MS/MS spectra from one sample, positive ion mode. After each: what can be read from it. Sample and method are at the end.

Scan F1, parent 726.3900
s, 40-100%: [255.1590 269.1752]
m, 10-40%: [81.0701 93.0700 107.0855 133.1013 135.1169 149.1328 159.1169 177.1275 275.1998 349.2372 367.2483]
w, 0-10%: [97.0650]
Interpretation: Tentative composition C33H60NO16+. Eluted at 3.6 min.
Assigned peaks: 367.2483 C21H35O5+; 349.2372 C21H33O4+; 275.1998 C18H27O2+; 269.1752 C15H25O4+; 255.1590 C14H23O4+; 177.1275 C12H17O+; 159.1169 C12H15+; 149.1328 C11H17+; 135.1169 C10H15+; 133.1013 C10H13+; 107.0855 C8H11+; 97.0650 C6H9O+; 93.0700 C7H9+; 81.0701 C6H9+

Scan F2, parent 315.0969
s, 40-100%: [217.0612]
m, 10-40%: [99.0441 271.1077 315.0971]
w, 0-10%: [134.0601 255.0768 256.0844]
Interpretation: Precursor loses CO2 to 271.1077. Candidate ion formulas, none certain: C16H15N2O5+ (score 0.60, explains 100%). The first would be C16H14N2O5 as [M+H]+. Under C16H15N2O5+: main product ions: 271.1077 C15H15N2O3+, 255.0768 C14H11N2O3+, 217.0612 C11H9N2O3+, 134.0601 C8H8NO+, 99.0441 C5H7O2+. Eluted at 3.6 min.

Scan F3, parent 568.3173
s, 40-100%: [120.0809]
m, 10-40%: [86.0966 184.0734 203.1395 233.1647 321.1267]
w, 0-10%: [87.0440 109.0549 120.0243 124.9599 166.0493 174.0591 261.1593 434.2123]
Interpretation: Small ions: 120.0809 C8H10N+, 86.0966 C5H12N+. Candidate ion formulas, none certain: C35H42N3O4+ (score 0.31, explains 86%). Eluted at 3.7 min.

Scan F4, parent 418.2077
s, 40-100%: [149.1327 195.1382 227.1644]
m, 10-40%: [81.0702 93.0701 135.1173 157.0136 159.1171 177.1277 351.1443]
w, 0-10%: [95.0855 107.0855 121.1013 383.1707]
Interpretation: Candidate ion formulas, none certain: C19H32NO9+ (score 0.84, explains 100%). The first would be C19H28O9 as [M+NH4]+. Under C19H32NO9+: peaks explained: 383.1707 C19H27O8+, 351.1443 C18H23O7+, 227.1644 C13H23O3+, 195.1382 C12H19O2+, 177.1277 C12H17O+, 159.1171 C12H15+, 157.0136 C6H5O5+, 149.1327 C11H17+, 135.1173 C10H15+, 121.1013 C9H13+, 107.0855 C8H11+, 95.0855 C7H11+, 93.0701 C7H9+, 81.0702 C6H9+. Eluted at 3.7 min.

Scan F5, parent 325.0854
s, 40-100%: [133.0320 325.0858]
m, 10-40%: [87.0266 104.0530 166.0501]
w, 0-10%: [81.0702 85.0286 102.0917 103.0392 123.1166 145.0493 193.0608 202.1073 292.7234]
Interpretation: Candidate ion formulas, none certain: C14H17N2O5S+ (score 0.59, explains 92%). The first would be C14H16N2O5S as [M+H]+. Under C14H17N2O5S+: peaks explained: 166.0501 C8H8NO3+, 133.0320 C5H9O2S+, 104.0530 C4H10NS+, 87.0266 C4H7S+, 85.0286 C4H5O2+. Eluted at 3.7 min.

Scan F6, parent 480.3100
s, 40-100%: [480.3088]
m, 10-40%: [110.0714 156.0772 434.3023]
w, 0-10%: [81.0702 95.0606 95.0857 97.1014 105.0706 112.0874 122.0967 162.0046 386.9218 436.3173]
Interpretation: Small ions: 122.0967 C8H12N+, 110.0714 C5H8N3+, 105.0706 C8H9+, 95.0857 C7H11+, 95.0606 C5H7N2+, 81.0702 C6H9+. Eluted at 3.7 min.

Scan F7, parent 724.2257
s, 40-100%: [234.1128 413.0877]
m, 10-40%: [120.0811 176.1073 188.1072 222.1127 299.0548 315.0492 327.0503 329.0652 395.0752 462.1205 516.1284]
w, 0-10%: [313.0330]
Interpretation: Small ions: 120.0811 C8H10N+. Candidate ion formulas, none certain: C36H38NO15+ (score 0.17, explains 98%). Eluted at 3.8 min.

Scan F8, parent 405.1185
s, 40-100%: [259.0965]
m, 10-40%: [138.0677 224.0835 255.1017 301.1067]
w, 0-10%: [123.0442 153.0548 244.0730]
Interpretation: C20H21O9+; most likely C20H20O9 as [M+H]+. No structure assigned. Eluted at 3.8 min.
Assigned peaks: 301.1067 C17H17O5+; 259.0965 C15H15O4+; 255.1017 C16H15O3+; 224.0835 C15H12O2+•; 138.0677 C8H10O2+•

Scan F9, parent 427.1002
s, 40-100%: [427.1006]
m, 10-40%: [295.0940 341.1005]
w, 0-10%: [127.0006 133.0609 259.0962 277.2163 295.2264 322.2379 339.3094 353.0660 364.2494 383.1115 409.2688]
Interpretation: Tentative composition C20H20NaO9+. Eluted at 3.8 min.
Assigned peaks: 427.1006 C20H20NaO9+ (precursor); 383.1115 C19H20NaO7+ (loss of CO2); 353.0660 C19H13O7+ (loss of CH7NaO2); 341.1005 C17H18NaO6+ (loss of C3H2O3); 295.0940 C16H16NaO4+; 259.0962 C15H15O4+; 127.0006 C3H4NaO4+

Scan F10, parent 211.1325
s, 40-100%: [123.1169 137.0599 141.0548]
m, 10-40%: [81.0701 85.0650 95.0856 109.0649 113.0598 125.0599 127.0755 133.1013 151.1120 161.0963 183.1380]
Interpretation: Tentative composition C12H19O3+. This scan alone may not settle the call. Eluted at 3.8 min.
Assigned peaks: 183.1380 C11H19O2+ (loss of CO); 161.0963 C11H13O+ (loss of CH6O2); 151.1120 C10H15O+ (loss of C2H4O2); 141.0548 C7H9O3+ (loss of C5H10); 137.0599 C8H9O2+ (loss of C4H10O); 133.1013 C10H13+ (loss of C2H6O3); 127.0755 C7H11O2+ (loss of C5H8O); 125.0599 C7H9O2+ (loss of C5H10O); 123.1169 C9H15+ (loss of C3H4O3); 113.0598 C6H9O2+ (loss of C6H10O); 109.0649 C7H9O+; 95.0856 C7H11+; 85.0650 C5H9O+; 81.0701 C6H9+

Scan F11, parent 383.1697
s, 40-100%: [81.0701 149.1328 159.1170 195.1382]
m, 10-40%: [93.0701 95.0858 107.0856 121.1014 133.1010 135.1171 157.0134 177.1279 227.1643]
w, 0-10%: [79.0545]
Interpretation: C19H27O8+; most likely C19H26O8 as [M+H]+. No structure assigned. Eluted at 3.8 min.
Assigned peaks: 227.1643 C13H23O3+; 195.1382 C12H19O2+; 177.1279 C12H17O+; 159.1170 C12H15+; 157.0134 C6H5O5+; 149.1328 C11H17+; 135.1171 C10H15+; 133.1010 C10H13+; 121.1014 C9H13+; 107.0856 C8H11+; 95.0858 C7H11+; 93.0701 C7H9+; 81.0701 C6H9+; 79.0545 C6H7+

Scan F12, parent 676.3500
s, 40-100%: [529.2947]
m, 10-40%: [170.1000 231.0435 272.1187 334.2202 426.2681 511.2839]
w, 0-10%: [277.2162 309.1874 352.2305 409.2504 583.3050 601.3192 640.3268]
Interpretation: Candidate ion formulas, none certain: C34H55NNaO9S+ (score 0.23, explains 100%). Eluted at 3.8 min.

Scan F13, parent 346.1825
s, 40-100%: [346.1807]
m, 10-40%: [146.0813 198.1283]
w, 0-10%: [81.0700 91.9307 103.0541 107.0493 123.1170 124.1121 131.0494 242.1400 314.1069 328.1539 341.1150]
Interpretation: Small ions: 146.0813 C6H12NO3+, 124.1121 C8H14N+, 123.1170 C9H15+, 107.0493 C7H7O+, 103.0541 C8H7+, 81.0700 C6H9+. Eluted at 3.8 min.

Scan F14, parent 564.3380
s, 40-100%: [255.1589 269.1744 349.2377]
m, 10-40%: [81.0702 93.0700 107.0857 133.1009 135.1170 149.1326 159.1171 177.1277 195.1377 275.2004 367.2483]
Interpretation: Tentative composition C27H50NO11+. This spectrum alone may not be enough to confirm it. Eluted at 3.8 min.
Assigned peaks: 367.2483 C21H35O5+; 275.2004 C18H27O2+; 269.1744 C15H25O4+; 255.1589 C14H23O4+; 195.1377 C12H19O2+; 177.1277 C12H17O+; 159.1171 C12H15+; 149.1326 C11H17+; 135.1170 C10H15+; 133.1009 C10H13+; 107.0857 C8H11+; 93.0700 C7H9+; 81.0702 C6H9+

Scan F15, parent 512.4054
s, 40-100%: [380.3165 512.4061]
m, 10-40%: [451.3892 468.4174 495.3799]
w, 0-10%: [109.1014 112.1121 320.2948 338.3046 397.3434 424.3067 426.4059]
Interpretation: C28H54N3O5+; most likely C28H53N3O5 as [M+H]+. No structure assigned. Eluted at 3.8 min.
Assigned peaks: 512.4061 C28H54N3O5+ (precursor); 495.3799 C28H51N2O5+ (loss of NH3); 468.4174 C27H54N3O3+ (loss of CO2); 451.3892 C27H51N2O3+ (loss of CH3NO2); 426.4059 C25H52N3O2+ (loss of C3H2O3); 397.3434 C23H45N2O3+; 380.3165 C23H42NO3+; 338.3046 C21H40NO2+; 320.2948 C21H38NO+

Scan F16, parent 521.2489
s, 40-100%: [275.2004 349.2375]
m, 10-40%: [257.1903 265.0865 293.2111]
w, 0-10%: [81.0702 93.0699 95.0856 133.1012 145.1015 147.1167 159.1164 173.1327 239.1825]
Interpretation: C24H42O10P+; most likely C24H41O10P as [M+H]+. No structure assigned. Eluted at 3.8 min.
Assigned peaks: 349.2375 C21H33O4+; 293.2111 C18H29O3+; 275.2004 C18H27O2+; 265.0865 C17H13O3+; 257.1903 C18H25O+; 173.1327 C13H17+; 159.1164 C12H15+; 147.1167 C11H15+; 145.1015 C11H13+; 133.1012 C10H13+; 95.0856 C7H11+; 93.0699 C7H9+; 81.0702 C6H9+

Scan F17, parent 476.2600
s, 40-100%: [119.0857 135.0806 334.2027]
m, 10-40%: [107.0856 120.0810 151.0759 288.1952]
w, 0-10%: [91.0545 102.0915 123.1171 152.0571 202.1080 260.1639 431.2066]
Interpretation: Small ions: 151.0759 C9H11O2+, 135.0806 C9H11O+, 123.1171 C9H15+, 120.0810 C8H10N+, 119.0857 C9H11+, 107.0856 C8H11+, 102.0915 C5H12NO+. Candidate ion formulas, none certain: C21H38N3O9+ (score 0.15, explains 84%). Eluted at 3.8 min.

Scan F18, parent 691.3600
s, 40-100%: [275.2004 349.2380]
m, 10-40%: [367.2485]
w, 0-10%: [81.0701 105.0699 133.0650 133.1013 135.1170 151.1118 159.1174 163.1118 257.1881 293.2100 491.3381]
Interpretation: Small ions: 133.1013 C10H13+. Candidate ion formulas, none certain: C42H52NaO7+ (score 0.22, explains 97%). Eluted at 3.9 min.

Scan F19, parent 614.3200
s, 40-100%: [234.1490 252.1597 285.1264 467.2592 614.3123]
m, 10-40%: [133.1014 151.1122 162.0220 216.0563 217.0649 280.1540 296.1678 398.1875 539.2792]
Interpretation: Small ions: 151.1122 C10H15O+, 133.1014 C10H13+. Eluted at 3.9 min.

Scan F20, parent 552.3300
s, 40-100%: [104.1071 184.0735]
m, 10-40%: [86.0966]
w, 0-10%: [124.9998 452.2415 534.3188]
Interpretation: Tentatively the lipid LPC 18:2;O2 (C26H50NO9P, [M+H]+). Eluted at 3.9 min.
Assigned peaks: 534.3188 C26H49NO8P+ (loss of H2O); 184.0735 C5H15NO4P+; 124.9998 C2H6O4P+; 104.1071 C5H14NO+; 86.0966 C5H12N+

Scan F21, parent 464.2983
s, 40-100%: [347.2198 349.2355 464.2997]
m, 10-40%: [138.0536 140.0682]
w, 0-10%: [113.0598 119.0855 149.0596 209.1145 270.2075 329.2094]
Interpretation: Tentative composition C24H43NNaO6+. This ion alone may not settle the call. Eluted at 3.9 min.
Assigned peaks: 464.2997 C24H43NNaO6+ (precursor); 349.2355 C19H34NaO4+; 347.2198 C19H32NaO4+; 329.2094 C19H30NaO3+; 209.1145 C10H18NaO3+; 149.0596 C9H9O2+; 140.0682 C5H11NNaO2+; 138.0536 C5H9NNaO2+

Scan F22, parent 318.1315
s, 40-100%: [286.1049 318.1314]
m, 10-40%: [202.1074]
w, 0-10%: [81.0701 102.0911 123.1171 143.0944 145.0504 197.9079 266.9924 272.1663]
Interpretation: Tentative composition C15H21NNaO5+. Eluted at 4.0 min.
Assigned peaks: 318.1314 C15H21NNaO5+ (precursor); 286.1049 C14H17NNaO4+ (loss of CH4O); 202.1074 C9H16NO4+; 123.1171 C9H15+; 102.0911 C5H12NO+; 81.0701 C6H9+

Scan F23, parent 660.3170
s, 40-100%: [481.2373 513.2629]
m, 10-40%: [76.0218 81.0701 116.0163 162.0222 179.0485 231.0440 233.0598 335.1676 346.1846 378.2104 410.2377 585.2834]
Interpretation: Precursor loses C2H5NO2 to 585.2834. Small ions: 81.0701 C6H9+. Candidate ion formulas, none certain: C30H50N3O11S+ (score 0.09, explains 100%). Eluted at 4.0 min.

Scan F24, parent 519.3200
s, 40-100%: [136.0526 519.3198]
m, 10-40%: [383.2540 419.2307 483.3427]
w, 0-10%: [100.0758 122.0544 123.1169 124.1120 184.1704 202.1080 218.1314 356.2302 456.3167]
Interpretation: Precursor loses HCl to 483.3427. Small ions: 124.1120 C8H14N+, 100.0758 C5H10NO+. Eluted at 4.1 min.

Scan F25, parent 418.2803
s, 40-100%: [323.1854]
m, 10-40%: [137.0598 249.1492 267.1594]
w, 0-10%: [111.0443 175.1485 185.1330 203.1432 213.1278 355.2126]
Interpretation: Candidate ion formulas, none certain: C21H40NO7+ (score 0.28, explains 66%). Eluted at 4.1 min.

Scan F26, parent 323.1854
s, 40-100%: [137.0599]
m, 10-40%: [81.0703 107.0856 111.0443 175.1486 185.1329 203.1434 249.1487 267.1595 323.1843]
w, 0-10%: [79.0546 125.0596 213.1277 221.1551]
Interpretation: C18H27O5+; most likely C18H26O5 as [M+H]+. No structure assigned. Eluted at 4.1 min.
Assigned peaks: 323.1843 C18H27O5+ (precursor); 267.1595 C15H23O4+ (loss of C3H4O); 249.1487 C15H21O3+ (loss of C3H6O2); 213.1277 C15H17O+; 203.1434 C14H19O+; 185.1329 C14H17+; 175.1486 C13H19+; 137.0599 C8H9O2+; 125.0596 C7H9O2+; 111.0443 C6H7O2+; 107.0856 C8H11+; 81.0703 C6H9+; 79.0546 C6H7+

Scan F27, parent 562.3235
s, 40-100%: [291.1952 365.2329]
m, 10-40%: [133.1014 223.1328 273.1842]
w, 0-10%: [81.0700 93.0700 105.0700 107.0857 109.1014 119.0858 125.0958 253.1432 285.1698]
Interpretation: Tentative composition C27H48NO11+. Eluted at 4.1 min.
Assigned peaks: 365.2329 C21H33O5+; 291.1952 C18H27O3+; 285.1698 C15H25O5+; 273.1842 C18H25O2+; 253.1432 C14H21O4+; 223.1328 C13H19O3+; 133.1014 C10H13+; 125.0958 C8H13O+; 119.0858 C9H11+; 109.1014 C8H13+; 107.0857 C8H11+; 105.0700 C8H9+; 93.0700 C7H9+; 81.0700 C6H9+

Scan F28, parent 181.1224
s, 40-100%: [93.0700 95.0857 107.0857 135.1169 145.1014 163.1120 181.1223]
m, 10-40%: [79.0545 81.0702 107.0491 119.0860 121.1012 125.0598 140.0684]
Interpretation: Likely Dihydroactinidiolide, CC1(C)CCCC2(C)OC(=O)C=C12 (C11H16O2, [M+H]+). Class: Benzofurans. Eluted at 4.2 min.
Assigned peaks: 181.1223 C11H17O2+ (precursor); 163.1120 C11H15O+ (loss of H2O); 145.1014 C11H13+ (loss of 2 H2O); 135.1169 C10H15+ (loss of CH2O2); 125.0598 C7H9O2+ (loss of C4H8); 121.1012 C9H13+ (loss of C2H4O2); 119.0860 C9H11+ (loss of C2H6O2); 107.0857 C8H11+ (loss of C3H6O2); 107.0491 C7H7O+ (loss of C4H10O); 95.0857 C7H11+ (loss of C4H6O2); 93.0700 C7H9+ (loss of C4H8O2); 81.0702 C6H9+; 79.0545 C6H7+
Structure candidates for C11H16O2 [M+H]+, most likely first: 0.82 Dihydroactinidiolide, CC1(C)CCCC2(C)OC(=O)C=C12; 0.18 something else

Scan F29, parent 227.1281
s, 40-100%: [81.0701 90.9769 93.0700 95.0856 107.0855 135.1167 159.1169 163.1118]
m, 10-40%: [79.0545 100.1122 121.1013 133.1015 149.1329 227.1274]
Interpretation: C12H19O4+; most likely C12H18O4 as [M+H]+. No structure assigned. This scan alone may not settle the call. Eluted at 4.3 min.
Assigned peaks: 227.1274 C12H19O4+ (precursor); 163.1118 C11H15O+ (loss of CH2O2 + H2O); 149.1329 C11H17+ (loss of CH2O4); 135.1167 C10H15+ (loss of C2H4O4); 133.1015 C10H13+ (loss of C2H6O4); 121.1013 C9H13+; 107.0855 C8H11+; 95.0856 C7H11+; 93.0700 C7H9+; 81.0701 C6H9+; 79.0545 C6H7+

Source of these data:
Organism: Zea mays, Bacillus subtilis
Instrument: Q-Exactive
Study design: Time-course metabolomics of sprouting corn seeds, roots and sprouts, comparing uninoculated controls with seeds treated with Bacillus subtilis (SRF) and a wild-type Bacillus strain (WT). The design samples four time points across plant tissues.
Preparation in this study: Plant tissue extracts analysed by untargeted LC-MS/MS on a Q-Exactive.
Run details: time: time point T4; material: sprout
Study: Corn Time Laps II
